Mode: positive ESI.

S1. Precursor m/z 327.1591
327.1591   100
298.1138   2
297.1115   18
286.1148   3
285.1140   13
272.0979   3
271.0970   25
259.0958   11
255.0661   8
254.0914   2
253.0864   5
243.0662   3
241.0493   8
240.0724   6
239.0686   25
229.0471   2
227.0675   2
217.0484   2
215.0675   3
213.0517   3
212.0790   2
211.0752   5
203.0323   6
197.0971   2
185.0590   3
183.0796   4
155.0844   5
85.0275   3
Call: C20H23O4+; most likely C20H22O4 as [M+H]+. No structure assigned. A better scan would help confirm this. Retention time: 96 s.
Chance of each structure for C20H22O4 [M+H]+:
Dentatin, C=CC(C)(C)c1c2c(c(OC)c3ccc(=O)oc13)C=CC(C)(C)O2 (0.30)
C=CC(C)(C)c1c(OC)c2c(c3ccc(=O)oc13)OC(C)(C)C=C2 (0.05)
Dehydrodieugenol, C=CCc1cc(OC)c(O)c(-c2cc(CC=C)cc(OC)c2O)c1 (0.05)
other (0.60)
Peaks:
85.0275 = C4H5O2+
155.0844 = C12H11+ (loss of C8H12O4)
183.0796 = C13H11O+ (loss of C7H12O3)
185.0590 = C12H9O2+ (loss of C8H14O2)
211.0752 = C14H11O2+ (loss of C6H12O2)
217.0484 = C12H9O4+ (loss of C8H14)
241.0493 = C14H9O4+ (loss of C6H14)
253.0864 = C16H13O3+ (loss of C4H10O)
259.0958 = C15H15O4+ (loss of C5H8)
271.0970 = C16H15O4+ (loss of C4H8)
297.1115 = C18H17O4+ (loss of C2H6)
327.1591 = C20H23O4+ (precursor)

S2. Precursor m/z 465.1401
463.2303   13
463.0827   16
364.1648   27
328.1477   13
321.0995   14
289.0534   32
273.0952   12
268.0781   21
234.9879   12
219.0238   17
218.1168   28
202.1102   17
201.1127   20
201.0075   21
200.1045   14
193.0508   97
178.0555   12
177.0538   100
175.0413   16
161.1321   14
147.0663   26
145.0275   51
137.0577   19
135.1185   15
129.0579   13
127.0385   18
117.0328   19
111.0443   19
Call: The ion is C22H25O11+. A better scan would help confirm this. Retention time: 98 s.

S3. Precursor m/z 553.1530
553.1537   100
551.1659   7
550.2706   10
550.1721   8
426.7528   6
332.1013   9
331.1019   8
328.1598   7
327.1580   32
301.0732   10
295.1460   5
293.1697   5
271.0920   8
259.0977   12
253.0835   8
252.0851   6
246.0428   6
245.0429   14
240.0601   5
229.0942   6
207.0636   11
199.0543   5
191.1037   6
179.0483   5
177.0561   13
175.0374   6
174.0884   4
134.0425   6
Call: Tentative composition C25H29O14+. A better scan would help confirm this. Retention time: 101 s.

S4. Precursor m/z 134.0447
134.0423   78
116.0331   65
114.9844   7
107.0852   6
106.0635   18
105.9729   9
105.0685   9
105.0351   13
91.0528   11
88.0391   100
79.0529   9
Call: Neutral losses: H2O to 116.0331, CH2O2 to 88.0391. Ranked ion formulas (unconfirmed): C4H8NO4+ 0.69. The first would be C4H7NO4 as [M+H]+. Assuming C4H8NO4+: fragments: 116.0331 C4H6NO3+, 88.0391 C3H6NO2+. Retention time: 102 s.

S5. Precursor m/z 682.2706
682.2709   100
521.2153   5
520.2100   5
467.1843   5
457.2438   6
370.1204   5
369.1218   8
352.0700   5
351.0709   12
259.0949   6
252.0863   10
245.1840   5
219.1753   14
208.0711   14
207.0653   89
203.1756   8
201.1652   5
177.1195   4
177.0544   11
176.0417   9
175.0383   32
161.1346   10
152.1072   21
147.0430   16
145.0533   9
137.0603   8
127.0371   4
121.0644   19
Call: Tentative composition C32H44NO15+. Retention time: 105 s.
Peaks:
121.0644 = C8H9O+
137.0603 = C8H9O2+
147.0430 = C9H7O2+
152.1072 = C9H14NO+
175.0383 = C10H7O3+
177.0544 = C10H9O3+
207.0653 = C11H11O4+
252.0863 = C12H14NO5+
259.0949 = C15H15O4+
351.0709 = C16H15O9+
352.0700 = C8H18NO14+
370.1204 = C27H16NO+
457.2438 = C23H37O9+
521.2153 = C30H33O8+ (loss of C2H11NO7)
682.2709 = C32H44NO15+ (precursor)

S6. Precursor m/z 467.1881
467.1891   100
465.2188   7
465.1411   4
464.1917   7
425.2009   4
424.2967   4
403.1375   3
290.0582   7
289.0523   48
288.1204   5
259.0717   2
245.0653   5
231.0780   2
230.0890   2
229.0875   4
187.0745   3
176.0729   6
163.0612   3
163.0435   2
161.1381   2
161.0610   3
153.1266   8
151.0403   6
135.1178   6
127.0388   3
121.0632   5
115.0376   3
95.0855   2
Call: By mass alone: 127.0388 C6H7O3+, 95.0855 C7H11+. Retention time: 107 s.

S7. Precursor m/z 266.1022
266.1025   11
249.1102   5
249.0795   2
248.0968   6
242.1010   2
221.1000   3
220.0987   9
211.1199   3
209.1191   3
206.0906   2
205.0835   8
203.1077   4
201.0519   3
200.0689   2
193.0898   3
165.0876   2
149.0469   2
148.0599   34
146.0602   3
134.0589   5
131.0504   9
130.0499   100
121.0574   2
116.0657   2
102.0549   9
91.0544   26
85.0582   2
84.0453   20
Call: Tentative composition C13H16NO5+. A better scan would help confirm this. Retention time: 107 s.
Chance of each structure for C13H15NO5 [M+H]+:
N-Phenylacetylglutamic acid, O=C(O)CCC(NC(=O)Cc1ccccc1)C(=O)O (0.22)
other (0.78)
Peaks:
91.0544 = C7H7+ (loss of C6H9NO5)
102.0549 = C4H8NO2+ (loss of C9H8O3)
130.0499 = C5H8NO3+ (loss of C8H8O2)
134.0589 = C8H8NO+ (loss of C5H8O4)
148.0599 = C5H10NO4+ (loss of C8H6O)
266.1025 = C13H16NO5+ (precursor)

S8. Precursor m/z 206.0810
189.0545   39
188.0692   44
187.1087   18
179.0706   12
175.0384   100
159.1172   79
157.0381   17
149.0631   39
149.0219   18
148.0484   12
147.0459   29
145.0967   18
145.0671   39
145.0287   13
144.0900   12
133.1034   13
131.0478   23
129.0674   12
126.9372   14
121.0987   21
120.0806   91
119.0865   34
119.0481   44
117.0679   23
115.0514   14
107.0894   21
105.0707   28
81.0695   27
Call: The ion is C11H12NO3+. A better scan would help confirm this. Retention time: 107 s.

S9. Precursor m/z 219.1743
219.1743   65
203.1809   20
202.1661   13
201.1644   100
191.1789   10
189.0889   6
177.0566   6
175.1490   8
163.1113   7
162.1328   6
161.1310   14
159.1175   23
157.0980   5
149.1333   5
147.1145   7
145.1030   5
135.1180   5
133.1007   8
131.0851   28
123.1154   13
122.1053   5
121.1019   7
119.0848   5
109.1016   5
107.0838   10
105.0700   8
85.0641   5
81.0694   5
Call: The ion is C15H23O+. A better scan would help confirm this. Retention time: 109 s.
Peaks:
81.0694 = C6H9+ (loss of C9H14O)
85.0641 = C5H9O+ (loss of C10H14)
105.0700 = C8H9+ (loss of C7H14O)
109.1016 = C8H13+ (loss of C7H10O)
119.0848 = C9H11+ (loss of C6H12O)
121.1019 = C9H13+ (loss of C6H10O)
131.0851 = C10H11+ (loss of C5H12O)
133.1007 = C10H13+ (loss of C5H10O)
159.1175 = C12H15+ (loss of C3H8O)
163.1113 = C11H15O+ (loss of C4H8)
191.1789 = C14H23+ (loss of CO)
201.1644 = C15H21+ (loss of H2O)
219.1743 = C15H23O+ (precursor)

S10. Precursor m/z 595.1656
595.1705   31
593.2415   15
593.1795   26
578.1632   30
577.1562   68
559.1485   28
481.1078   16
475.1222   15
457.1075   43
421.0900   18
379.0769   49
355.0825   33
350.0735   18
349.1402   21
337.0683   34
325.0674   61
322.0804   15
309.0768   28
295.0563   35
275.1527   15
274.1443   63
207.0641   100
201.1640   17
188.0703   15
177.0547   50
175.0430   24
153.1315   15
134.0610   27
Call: The ion is C27H31O15+. A better scan would help confirm this. Retention time: 110 s.

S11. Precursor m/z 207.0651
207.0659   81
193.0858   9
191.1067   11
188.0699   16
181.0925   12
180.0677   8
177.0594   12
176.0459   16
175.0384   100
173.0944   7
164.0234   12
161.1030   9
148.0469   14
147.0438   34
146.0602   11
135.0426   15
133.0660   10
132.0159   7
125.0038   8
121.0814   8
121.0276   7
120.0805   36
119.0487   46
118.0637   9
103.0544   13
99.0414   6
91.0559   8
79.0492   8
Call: Neutral losses: CH4O to 175.0384, C2H4O2 to 147.0438. By mass alone: 103.0544 C8H7+. Retention time: 112 s.

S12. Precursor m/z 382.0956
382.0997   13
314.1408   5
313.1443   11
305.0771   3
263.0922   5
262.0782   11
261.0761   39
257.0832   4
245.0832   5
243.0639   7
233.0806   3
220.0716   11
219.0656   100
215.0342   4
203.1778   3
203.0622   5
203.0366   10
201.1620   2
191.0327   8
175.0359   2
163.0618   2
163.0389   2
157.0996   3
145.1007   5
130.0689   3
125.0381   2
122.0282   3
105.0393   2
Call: Tentative composition C17H20NO7S+. Retention time: 113 s.
Peaks:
145.1007 = C11H13+
191.0327 = C10H7O4+ (loss of C7H13NO3S)
203.0366 = C8H11O4S+ (loss of C9H9NO3)
219.0656 = C12H11O4+ (loss of C5H9NO3S)
243.0639 = C14H11O4+ (loss of C3H9NO3S)
245.0832 = C11H17O4S+ (loss of C6H3NO3)
257.0832 = C12H17O4S+ (loss of C5H3NO3)
261.0761 = C14H13O5+ (loss of C3H7NO2S)

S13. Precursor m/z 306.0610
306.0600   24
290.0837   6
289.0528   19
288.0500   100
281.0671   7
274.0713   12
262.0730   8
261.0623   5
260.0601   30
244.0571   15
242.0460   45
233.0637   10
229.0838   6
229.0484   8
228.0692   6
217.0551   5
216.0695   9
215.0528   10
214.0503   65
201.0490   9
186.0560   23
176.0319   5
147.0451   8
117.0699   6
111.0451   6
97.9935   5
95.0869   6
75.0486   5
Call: The ion is C14H12NO7+. A better scan would help confirm this. Retention time: 116 s.
Peaks:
117.0699 = C9H9+ (loss of C5H3NO7)
214.0503 = C12H8NO3+ (loss of C2H4O4)
229.0484 = C13H9O4+ (loss of CH3NO3)
288.0500 = C14H10NO6+ (loss of H2O)
306.0600 = C14H12NO7+ (precursor)

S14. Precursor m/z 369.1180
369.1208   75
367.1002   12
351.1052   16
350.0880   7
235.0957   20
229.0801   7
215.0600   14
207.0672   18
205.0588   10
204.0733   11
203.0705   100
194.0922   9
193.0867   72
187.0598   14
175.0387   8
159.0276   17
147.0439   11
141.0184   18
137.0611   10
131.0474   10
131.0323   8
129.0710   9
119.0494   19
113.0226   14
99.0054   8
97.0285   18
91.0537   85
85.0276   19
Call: Neutral losses: C6H8O6 to 193.0867. By mass alone: 141.0184 C6H5O4+, 113.0226 C5H5O3+, 97.0285 C5H5O2+, 91.0537 C7H7+, 85.0276 C4H5O2+. Retention time: 119 s.

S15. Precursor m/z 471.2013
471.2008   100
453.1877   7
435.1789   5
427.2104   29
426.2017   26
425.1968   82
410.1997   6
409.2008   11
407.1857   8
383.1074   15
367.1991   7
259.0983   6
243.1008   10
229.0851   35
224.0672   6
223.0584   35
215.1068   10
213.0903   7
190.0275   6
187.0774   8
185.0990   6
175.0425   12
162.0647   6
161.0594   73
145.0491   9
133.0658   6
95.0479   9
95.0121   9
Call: [M+H]+ of C26H30O8, probably Limonin, CC1(C)OC2CC(=O)OCC23C1CC(=O)C1(C)C3CCC2(C)C(c3ccoc3)OC(=O)C3OC321. Retention time: 120 s.
Chance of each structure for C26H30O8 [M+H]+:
Limonin, CC1(C)OC2CC(=O)OCC23C1CC(=O)C1(C)C3CCC2(C)C(c3ccoc3)OC(=O)C3OC321 (0.77)
CC1(C)OC2CCC(=O)OC23C1CC(=O)C1(C)C3CCC2(C)C(c3ccoc3)OC(=O)C3OC321 (0.03)
other (0.20)
Peaks:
95.0121 = C5H3O2+
145.0491 = C6H9O4+
161.0594 = C10H9O2+
213.0903 = C14H13O2+
215.1068 = C14H15O2+
229.0851 = C14H13O3+
243.1008 = C15H15O3+
407.1857 = C25H27O5+ (loss of CH2O2 + H2O)
409.2008 = C25H29O5+ (loss of CH2O3)
425.1968 = C25H29O6+ (loss of CH2O2)
427.2104 = C25H31O6+ (loss of CO2)
435.1789 = C26H27O6+ (loss of 2 H2O)
471.2008 = C26H31O8+ (precursor)

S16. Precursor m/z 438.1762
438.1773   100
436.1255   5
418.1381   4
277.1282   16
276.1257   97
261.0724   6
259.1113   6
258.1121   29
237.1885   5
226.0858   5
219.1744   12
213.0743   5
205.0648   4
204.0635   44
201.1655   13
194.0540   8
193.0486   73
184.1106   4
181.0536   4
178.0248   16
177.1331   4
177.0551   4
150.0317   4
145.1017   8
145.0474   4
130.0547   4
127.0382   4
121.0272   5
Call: The ion is C21H28NO9+. A better scan would help confirm this. Retention time: 121 s.

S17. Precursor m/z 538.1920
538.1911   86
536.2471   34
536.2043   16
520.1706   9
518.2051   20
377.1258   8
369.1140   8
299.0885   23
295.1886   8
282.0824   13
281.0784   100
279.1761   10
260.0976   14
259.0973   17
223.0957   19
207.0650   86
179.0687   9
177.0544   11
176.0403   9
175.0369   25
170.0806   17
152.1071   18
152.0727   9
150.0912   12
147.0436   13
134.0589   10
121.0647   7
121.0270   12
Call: C25H32NO12+; most likely C25H31NO12 as [M+H]+. No structure assigned. Retention time: 122 s.

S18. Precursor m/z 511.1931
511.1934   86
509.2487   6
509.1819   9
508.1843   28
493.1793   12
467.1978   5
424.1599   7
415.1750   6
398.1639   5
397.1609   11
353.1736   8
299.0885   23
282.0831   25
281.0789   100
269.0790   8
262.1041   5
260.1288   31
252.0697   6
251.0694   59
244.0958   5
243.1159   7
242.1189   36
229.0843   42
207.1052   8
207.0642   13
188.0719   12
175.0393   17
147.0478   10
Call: C26H32NaO9+; most likely C26H32O9 as [M+Na]+. No structure assigned. Retention time: 122 s.
Peaks:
175.0393 = C10H7O3+
207.0642 = C11H11O4+
243.1159 = C19H15+
251.0694 = C16H11O3+
269.0790 = C14H14NaO4+
281.0789 = C15H14NaO4+
299.0885 = C15H16NaO5+
353.1736 = C22H25O4+ (loss of C4H7NaO5)
397.1609 = C21H26NaO6+ (loss of C5H6O3)
415.1750 = C23H27O7+ (loss of C3H5NaO2)
511.1934 = C26H32NaO9+ (precursor)

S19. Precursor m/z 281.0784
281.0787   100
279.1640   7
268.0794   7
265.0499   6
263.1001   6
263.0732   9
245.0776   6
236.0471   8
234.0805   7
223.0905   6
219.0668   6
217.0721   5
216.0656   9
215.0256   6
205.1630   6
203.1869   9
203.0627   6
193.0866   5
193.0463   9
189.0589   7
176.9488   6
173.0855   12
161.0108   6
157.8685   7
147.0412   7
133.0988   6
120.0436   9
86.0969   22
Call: No annotation. Retention time: 122 s.

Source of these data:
Species: Citrus sinensis
Mass spectrometer: maXis 4G
Preparation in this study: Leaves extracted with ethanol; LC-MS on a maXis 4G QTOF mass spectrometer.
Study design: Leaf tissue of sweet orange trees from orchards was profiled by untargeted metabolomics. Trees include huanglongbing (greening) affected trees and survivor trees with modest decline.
Extract: ethanol
Material: leaf
Method: maXis 4G LC-MS
Study: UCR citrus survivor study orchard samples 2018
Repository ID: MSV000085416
